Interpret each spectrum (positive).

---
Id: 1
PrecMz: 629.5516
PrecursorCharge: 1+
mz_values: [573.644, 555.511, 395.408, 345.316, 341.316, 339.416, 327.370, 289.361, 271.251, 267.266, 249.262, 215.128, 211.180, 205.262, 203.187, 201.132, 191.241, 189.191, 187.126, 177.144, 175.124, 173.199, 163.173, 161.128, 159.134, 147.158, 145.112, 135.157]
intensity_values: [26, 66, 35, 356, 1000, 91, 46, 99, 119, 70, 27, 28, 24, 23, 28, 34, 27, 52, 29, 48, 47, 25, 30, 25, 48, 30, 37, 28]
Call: Best ion formula, uncertain: C41H73O4+. Much of the strong signal is not assigned to this ion. Elutes at 1095 s.

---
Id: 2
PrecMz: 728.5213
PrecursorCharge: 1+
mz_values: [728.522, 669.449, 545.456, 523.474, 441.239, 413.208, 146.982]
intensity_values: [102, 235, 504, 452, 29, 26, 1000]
assignment: ["C38H76NNaO8P+ (precursor)", "C35H67NaO8P+", "C33H62NaO4+", "C33H63O4+", null, null, "C2H5NaO4P+"]
Call: Ion C38H76NNaO8P+, likely [M+Na]+ of C38H76NO8P; structure open. Class: Glycerophospholipids. Confidence 0.90. Elutes at 1099 s.

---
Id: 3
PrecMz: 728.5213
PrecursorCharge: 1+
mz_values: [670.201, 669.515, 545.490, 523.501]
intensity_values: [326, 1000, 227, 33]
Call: Composition C38H76NNaO8P+; not identified further. This scan alone may not settle the call. Elutes at 1099 s.

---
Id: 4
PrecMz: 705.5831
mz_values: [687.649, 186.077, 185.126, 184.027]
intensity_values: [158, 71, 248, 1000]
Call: Best ion formula, uncertain: C47H77O4+. This scan alone may not settle the call. Much of the strong signal is not assigned to this ion. Elutes at 1104 s.

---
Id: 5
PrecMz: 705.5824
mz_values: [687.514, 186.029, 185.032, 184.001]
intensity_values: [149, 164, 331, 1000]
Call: Best ion formula, uncertain: C47H77O4+. This scan alone may not settle the call. Much of the strong signal is not assigned to this ion. Elutes at 1112 s.

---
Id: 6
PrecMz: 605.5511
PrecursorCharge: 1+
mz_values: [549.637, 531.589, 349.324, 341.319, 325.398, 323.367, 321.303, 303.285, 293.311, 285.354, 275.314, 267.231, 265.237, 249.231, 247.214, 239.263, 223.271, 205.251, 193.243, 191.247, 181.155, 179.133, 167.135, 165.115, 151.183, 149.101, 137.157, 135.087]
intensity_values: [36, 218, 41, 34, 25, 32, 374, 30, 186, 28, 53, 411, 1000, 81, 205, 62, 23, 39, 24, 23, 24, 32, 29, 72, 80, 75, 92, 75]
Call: Composition C39H73O4+; not identified further. This scan alone may not settle the call. Much of the strong signal is not assigned to this ion. Elutes at 1128 s.

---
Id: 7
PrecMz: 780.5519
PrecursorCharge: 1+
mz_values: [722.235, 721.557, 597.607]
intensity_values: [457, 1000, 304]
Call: Composition C42H80NNaO8P+; not identified further. This scan alone may not settle the call. Elutes at 1128 s.

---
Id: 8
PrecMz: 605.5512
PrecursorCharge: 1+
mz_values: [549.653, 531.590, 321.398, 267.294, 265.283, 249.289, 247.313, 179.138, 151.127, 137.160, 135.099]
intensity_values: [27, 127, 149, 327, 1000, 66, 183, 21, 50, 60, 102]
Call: Composition C39H73O4+; not identified further. This scan alone may not settle the call. Much of the strong signal is not assigned to this ion. Elutes at 1136 s.

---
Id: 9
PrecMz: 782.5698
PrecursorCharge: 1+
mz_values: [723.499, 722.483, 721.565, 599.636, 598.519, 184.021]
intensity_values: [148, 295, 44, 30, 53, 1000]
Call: Best ion formula, uncertain: C44H81NO8P+. This scan alone may not settle the call. Elutes at 1140 s.

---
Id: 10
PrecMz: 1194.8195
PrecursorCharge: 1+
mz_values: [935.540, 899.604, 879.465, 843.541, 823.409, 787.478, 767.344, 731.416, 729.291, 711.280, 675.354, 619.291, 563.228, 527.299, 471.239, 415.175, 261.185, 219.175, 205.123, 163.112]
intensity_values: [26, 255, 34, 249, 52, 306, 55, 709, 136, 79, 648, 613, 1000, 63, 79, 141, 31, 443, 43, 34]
assignment: [null, "C56H83O9+", null, "C52H75O9+", null, "C48H67O9+", null, "C44H59O9+", "C41H45O12+", null, "C40H51O9+", null, null, null, "C27H35O7+", "C23H27O7+", null, "C15H23O+", "C13H17O2+", null]
Call: Best ion formula, uncertain: C73H112NO12+. Confidence 0.35. Elutes at 1144 s.

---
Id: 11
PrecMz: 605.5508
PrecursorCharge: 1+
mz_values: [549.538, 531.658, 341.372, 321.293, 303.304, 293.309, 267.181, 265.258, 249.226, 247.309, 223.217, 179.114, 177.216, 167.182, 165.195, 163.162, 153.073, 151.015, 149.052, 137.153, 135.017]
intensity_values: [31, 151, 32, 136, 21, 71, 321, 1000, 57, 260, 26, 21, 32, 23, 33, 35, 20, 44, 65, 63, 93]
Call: Composition C39H73O4+; not identified further. This scan alone may not settle the call. Much of the strong signal is not assigned to this ion. Elutes at 1146 s.

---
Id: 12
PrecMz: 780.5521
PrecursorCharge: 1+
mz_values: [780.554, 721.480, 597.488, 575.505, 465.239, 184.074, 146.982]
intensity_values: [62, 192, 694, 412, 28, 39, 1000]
assignment: ["C42H80NNaO8P+ (precursor)", "C39H71NaO8P+", null, "C37H67O4+", null, null, "C2H5NaO4P+"]
Call: Ion C42H80NNaO8P+, likely [M+Na]+ of C42H80NO8P; structure open. Class: Glycerophospholipids. Confidence 0.83. Elutes at 1149 s.

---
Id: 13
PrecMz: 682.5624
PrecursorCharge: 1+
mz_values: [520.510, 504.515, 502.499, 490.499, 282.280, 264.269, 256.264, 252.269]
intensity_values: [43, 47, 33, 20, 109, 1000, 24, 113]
assignment: ["C34H66NO2+", "C34H66NO+", null, null, "C18H36NO+", "C18H34N+", null, "C17H34N+"]
Call: Probably HexCer 34:1;O2, C40H77NO8, as [M+H-H2O]+. Confidence 0.81. Elutes at 1151 s.

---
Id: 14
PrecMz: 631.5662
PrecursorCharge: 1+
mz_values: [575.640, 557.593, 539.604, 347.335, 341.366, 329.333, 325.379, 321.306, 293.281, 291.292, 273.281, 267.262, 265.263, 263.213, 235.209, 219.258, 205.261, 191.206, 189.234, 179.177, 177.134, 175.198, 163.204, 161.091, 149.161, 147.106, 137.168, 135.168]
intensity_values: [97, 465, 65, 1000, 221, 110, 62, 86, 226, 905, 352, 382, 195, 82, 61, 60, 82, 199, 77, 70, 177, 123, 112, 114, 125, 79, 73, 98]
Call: Best ion formula, uncertain: C41H75O4+. This scan alone may not settle the call. Much of the strong signal is not assigned to this ion. Elutes at 1154 s.

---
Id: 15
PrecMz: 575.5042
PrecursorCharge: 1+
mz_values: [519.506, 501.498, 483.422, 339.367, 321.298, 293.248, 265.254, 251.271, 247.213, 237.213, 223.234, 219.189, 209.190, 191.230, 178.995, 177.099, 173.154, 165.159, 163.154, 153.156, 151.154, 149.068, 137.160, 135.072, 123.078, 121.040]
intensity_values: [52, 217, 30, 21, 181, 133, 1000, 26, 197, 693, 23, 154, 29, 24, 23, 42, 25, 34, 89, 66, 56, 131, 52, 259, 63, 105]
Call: Best ion formula, uncertain: C37H67O4+. Much of the strong signal is not assigned to this ion. Elutes at 1158 s.

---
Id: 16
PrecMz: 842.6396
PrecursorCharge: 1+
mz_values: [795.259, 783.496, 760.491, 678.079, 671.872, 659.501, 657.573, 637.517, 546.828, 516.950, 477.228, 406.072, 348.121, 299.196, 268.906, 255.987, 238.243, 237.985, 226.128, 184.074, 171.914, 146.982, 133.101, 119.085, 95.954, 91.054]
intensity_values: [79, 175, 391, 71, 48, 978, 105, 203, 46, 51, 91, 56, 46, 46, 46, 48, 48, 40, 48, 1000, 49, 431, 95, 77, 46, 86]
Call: Low-mass fragments fit 133.101 C10H13+, 119.085 C9H11+, 91.054 C7H7+. Formula: undetermined. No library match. Elutes at 1164 s.

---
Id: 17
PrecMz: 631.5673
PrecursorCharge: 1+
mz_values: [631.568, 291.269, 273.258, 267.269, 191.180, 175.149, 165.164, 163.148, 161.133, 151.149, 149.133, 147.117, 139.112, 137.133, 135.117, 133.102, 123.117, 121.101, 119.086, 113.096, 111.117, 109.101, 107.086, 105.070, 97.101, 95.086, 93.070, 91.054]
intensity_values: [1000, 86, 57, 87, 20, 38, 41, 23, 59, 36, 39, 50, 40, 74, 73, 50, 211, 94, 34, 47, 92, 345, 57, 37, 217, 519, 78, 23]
assignment: ["C41H75O4+ (precursor)", "C20H35O+", "C20H33+", "C18H35O+", null, "C13H19+", "C12H21+", "C12H19+", "C12H17+", "C11H19+", "C11H17+", "C11H15+", "C9H15O+", "C10H17+", "C10H15+", "C10H13+", "C9H15+", "C9H13+", "C9H11+", "C7H13O+", "C8H15+", "C8H13+", "C8H11+", "C8H9+", "C7H13+", "C7H11+", "C7H9+", "C7H7+"]
Call: Ion C41H75O4+, likely [M+H-H2O]+ of C41H76O5; structure open. Class: Glycerolipids. Confidence 0.88. Elutes at 1165 s.

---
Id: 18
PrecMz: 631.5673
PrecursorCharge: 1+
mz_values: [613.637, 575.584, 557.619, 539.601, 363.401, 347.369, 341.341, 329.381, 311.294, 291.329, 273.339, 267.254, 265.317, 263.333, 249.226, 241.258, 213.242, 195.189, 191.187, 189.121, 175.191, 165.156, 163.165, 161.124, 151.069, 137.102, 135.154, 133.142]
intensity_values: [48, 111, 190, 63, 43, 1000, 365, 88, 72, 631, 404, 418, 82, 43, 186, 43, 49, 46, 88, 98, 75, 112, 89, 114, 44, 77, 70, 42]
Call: Best ion formula, uncertain: C41H75O4+. Much of the strong signal is not assigned to this ion. Elutes at 1166 s.

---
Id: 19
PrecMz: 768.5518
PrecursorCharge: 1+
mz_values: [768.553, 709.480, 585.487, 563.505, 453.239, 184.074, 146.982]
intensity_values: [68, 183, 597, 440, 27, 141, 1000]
assignment: ["C41H80NNaO8P+ (precursor)", "C38H71NaO8P+", "C36H66NaO4+", "C36H67O4+", null, null, "C2H5NaO4P+"]
Call: Ion C41H80NNaO8P+, likely [M+Na]+ of C41H80NO8P; structure open. Class: Glycerophospholipids. Confidence 0.74. Elutes at 1178 s.

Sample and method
Organism or sample type: Homo sapiens
Instrument: LTQ Orbitrap Velos
Material: cells
Treatment: empty vector control (PLVX)
Time: 48 h
Strain: HEK293T
Project: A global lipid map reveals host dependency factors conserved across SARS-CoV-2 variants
